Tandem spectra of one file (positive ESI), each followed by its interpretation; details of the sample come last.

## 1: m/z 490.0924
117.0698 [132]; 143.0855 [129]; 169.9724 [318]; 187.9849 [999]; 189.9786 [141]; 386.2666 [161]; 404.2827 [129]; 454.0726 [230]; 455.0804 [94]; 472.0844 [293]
Precursor loses H2O to 472.0844, 2 H2O to 454.0726. Formula candidates: C21H20N3O9S+ (score 0.25, explains 82%). Eluted at 283 s.

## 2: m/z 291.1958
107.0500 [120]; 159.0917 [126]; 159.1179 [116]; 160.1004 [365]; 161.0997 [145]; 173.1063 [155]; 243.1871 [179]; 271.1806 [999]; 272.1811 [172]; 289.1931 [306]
Ion formula probably C18H27O3+. Some main peaks are unassigned, so the spectrum may be mixed. Eluted at 237 s.

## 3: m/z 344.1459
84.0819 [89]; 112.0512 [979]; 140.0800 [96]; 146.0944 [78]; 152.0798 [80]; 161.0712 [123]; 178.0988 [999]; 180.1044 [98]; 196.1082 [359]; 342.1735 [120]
Fragments with one fitting formula: 84.0819 C5H10N+. Formula candidates: C14H22N3O7+ (score 0.11, explains 84%). Eluted at 26 s.

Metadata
Organism or sample type: Ceratotherium simum simum
Instrument: maXis
Preparation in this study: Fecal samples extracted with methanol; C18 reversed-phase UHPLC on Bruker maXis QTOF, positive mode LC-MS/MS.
Method: C18 UHPLC, Bruker maXis QTOF, positive mode
Extract: methanol
Material: feces
Dataset: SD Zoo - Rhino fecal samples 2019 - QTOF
